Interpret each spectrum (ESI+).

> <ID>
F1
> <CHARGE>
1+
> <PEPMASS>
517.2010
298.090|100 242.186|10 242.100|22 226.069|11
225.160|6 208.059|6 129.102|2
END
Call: Likely formula C20H34N2O12 ([M+Na]+, ion C20H34N2NaO12+). Confidence 0.72. Observed at 0.6 min.
Peaks:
  208.059 = C8H11NNaO4+
  225.160 = C12H21N2O2+
  226.069 = C8H13NNaO5+
  242.100 = C9H17NNaO5+
  298.090 = C11H17NNaO7+

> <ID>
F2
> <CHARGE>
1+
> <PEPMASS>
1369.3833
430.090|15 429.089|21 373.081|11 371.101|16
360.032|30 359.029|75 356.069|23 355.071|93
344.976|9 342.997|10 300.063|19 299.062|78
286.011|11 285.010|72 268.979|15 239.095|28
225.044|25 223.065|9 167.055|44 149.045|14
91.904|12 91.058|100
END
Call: Likely siloxane background ion. Confidence 0.95. Observed at 6.5 min.

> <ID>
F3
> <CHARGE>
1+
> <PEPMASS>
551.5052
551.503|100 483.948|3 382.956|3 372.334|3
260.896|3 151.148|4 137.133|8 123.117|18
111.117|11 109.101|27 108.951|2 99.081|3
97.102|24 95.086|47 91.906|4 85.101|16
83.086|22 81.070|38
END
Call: Best ion formula, uncertain: C35H67O4+. Observed at 7.7 min.
Peaks:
  81.070 = C6H9+
  83.086 = C6H11+
  85.101 = C6H13+
  95.086 = C7H11+
  97.102 = C7H13+
  99.081 = C6H11O+
  109.101 = C8H13+
  111.117 = C8H15+
  123.117 = C9H15+
  137.133 = C10H17+
  151.148 = C11H19+
  551.503 = C35H67O4+ precursor

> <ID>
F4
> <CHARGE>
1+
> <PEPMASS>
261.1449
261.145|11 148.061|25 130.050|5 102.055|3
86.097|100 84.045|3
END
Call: [M+H]+ of C11H20N2O5; probably Leu-Glu, CC(C)CC(N)C(=O)NC(CCC(=O)O)C(=O)O or a near isomer. Class: Carboxylic acids and derivatives. Confidence 0.88. Observed at 0.5 min.
Peaks:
  86.097 = C5H12N+
  130.050 = C5H8NO3+
  148.061 = C5H10NO4+
  261.145 = C11H21N2O5+ precursor
Chance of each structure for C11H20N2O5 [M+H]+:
  Leu-Glu, CC(C)CC(N)C(=O)NC(CCC(=O)O)C(=O)O (0.88)
  none of these (0.12)

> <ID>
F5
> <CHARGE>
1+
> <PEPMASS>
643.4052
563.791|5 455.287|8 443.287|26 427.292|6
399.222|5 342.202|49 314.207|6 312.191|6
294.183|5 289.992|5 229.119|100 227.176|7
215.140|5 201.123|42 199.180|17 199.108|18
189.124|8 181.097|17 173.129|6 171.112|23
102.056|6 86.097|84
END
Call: Likely formula C30H54N6O9 ([M+H]+, ion C30H55N6O9+). Confidence 0.90. Observed at 3.0 min.
Peaks:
  86.097 = C5H12N+
  102.056 = C4H8NO2+
  171.112 = C8H15N2O2+
  173.129 = C8H17N2O2+
  181.097 = C9H13N2O2+
  189.124 = C8H17N2O3+
  199.108 = C9H15N2O3+
  199.180 = C11H23N2O+
  201.123 = C9H17N2O3+
  215.140 = C10H19N2O3+
  227.176 = C12H23N2O2+
  229.119 = C10H17N2O4+
  294.183 = C15H24N3O3+
  314.207 = C15H28N3O4+
  342.202 = C16H28N3O5+
  443.287 = C21H39N4O6+
  455.287 = C22H39N4O6+

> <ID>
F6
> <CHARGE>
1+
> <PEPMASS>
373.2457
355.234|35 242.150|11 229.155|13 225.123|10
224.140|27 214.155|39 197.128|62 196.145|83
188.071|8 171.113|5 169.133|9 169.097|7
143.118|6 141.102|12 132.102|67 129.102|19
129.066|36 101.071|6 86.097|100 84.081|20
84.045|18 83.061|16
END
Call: Tentatively Gln-Leu-Ile, CCC(C)C(NC(=O)C(CC(C)C)NC(=O)C(N)CCC(N)=O)C(=O)O or a related isomer (C17H32N4O5, [M+H]+). Confidence 0.52. Observed at 2.2 min.
Peaks:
  83.061 = C4H7N2+
  84.045 = C4H6NO+
  84.081 = C5H10N+
  86.097 = C5H12N+
  101.071 = C4H9N2O+
  129.066 = C5H9N2O2+
  129.102 = C6H13N2O+
  132.102 = C6H14NO2+
  141.102 = C7H13N2O+
  143.118 = C7H15N2O+
  169.097 = C8H13N2O2+
  169.133 = C9H17N2O+
  171.113 = C8H15N2O2+
  188.071 = C11H10NO2+
  196.145 = C10H18N3O+
  197.128 = C10H17N2O2+
  214.155 = C10H20N3O2+
  224.140 = C11H18N3O2+
  225.123 = C11H17N2O3+
  229.155 = C11H21N2O3+
  242.150 = C11H20N3O3+
  355.234 = C17H31N4O4+ (loss of H2O)
Chance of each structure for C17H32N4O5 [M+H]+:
  Gln-Ile-Leu, CCC(C)C(NC(=O)C(N)CCC(N)=O)C(=O)NC(CC(C)C)C(=O)O (0.08)
  Gln-Leu-Ile, CCC(C)C(NC(=O)C(CC(C)C)NC(=O)C(N)CCC(N)=O)C(=O)O (0.05)
  Gln-Leu-Leu, CC(C)CC(NC(=O)C(CC(C)C)NC(=O)C(N)CCC(N)=O)C(=O)O (0.05)
  none of these (0.82)

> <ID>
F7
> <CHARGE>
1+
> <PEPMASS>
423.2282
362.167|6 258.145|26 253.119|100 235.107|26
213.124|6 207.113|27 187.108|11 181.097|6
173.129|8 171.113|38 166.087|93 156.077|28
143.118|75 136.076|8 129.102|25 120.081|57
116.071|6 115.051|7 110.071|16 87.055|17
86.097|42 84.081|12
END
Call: By mass alone: 171.113 C8H15N2O2+, 156.077 C6H10N3O2+, 143.118 C7H15N2O+, 136.076 C8H10NO+, 129.102 C6H13N2O+, 120.081 C8H10N+, 116.071 C5H10NO2+, 115.051 C4H7N2O2+, 110.071 C5H8N3+, 87.055 C3H7N2O+, 86.097 C5H12N+, 84.081 C5H10N+. Ranked ion formulas (unconfirmed): C25H31N2O4+ 0.48. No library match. Observed at 2.2 min.

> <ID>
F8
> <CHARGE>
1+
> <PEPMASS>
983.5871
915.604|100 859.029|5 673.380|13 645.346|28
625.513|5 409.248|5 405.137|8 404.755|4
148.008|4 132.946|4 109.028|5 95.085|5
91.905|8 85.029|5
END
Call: By mass alone: 109.028 C6H5O2+, 85.029 C4H5O2+. No formula scored well. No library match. Observed at 6.9 min.

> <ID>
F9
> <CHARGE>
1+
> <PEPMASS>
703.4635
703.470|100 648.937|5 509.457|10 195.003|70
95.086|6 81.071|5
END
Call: By mass alone: 95.086 C7H11+, 81.071 C6H9+. No formula scored well. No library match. Observed at 7.6 min.

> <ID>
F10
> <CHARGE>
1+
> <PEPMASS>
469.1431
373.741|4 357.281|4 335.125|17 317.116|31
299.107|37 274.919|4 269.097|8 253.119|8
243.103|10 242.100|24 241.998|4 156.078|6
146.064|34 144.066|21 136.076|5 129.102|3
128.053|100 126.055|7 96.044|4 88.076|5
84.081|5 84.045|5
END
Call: By mass alone: 144.066 C6H10NO3+, 126.055 C6H8NO2+, 84.081 C5H10N+, 84.045 C4H6NO+. Ranked ion formulas (unconfirmed): C24H25N2O6S+ 0.47. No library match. Observed at 0.6 min.

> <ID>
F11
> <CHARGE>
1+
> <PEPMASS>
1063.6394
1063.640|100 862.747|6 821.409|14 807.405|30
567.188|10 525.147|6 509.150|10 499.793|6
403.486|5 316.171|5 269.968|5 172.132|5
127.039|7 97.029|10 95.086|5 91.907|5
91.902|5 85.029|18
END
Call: By mass alone: 127.039 C6H7O3+, 97.029 C5H5O2+, 95.086 C7H11+, 85.029 C4H5O2+. No formula scored well. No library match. Observed at 7.7 min.

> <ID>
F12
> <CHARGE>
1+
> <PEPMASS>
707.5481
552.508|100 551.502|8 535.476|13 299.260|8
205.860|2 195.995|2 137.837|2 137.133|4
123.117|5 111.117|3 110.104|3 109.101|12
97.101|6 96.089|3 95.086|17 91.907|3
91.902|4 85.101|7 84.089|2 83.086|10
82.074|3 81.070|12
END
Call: By mass alone: 123.117 C9H15+, 109.101 C8H13+, 97.101 C7H13+, 95.086 C7H11+, 85.101 C6H13+, 83.086 C6H11+, 81.070 C6H9+. No formula scored well. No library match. Observed at 7.0 min.

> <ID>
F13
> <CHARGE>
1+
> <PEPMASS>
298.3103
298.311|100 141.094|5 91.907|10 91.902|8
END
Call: Ion formula C19H40NO+; adduct and structure open. Observed at 5.8 min.

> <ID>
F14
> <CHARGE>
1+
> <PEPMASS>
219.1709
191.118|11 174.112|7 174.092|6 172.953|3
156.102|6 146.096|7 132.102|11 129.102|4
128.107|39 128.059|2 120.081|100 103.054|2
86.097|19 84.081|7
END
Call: Best ion formula, uncertain: C10H23N2O3+. Confidence 0.60. Observed at 1.9 min.
Peaks:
  84.081 = C5H10N+
  86.097 = C5H12N+
  120.081 = C8H10N+ (loss of C2H13NO3)
  128.107 = C7H14NO+ (loss of C3H9NO2)
  132.102 = C6H14NO2+ (loss of C4H9NO)
  156.102 = C8H14NO2+ (loss of C2H9NO)
  174.112 = C8H16NO3+ (loss of C2H7N)

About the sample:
Source: Bacillus subtilis
Acquired on: Q Exactive
Data set: Bacillus-Fungus interaction IV
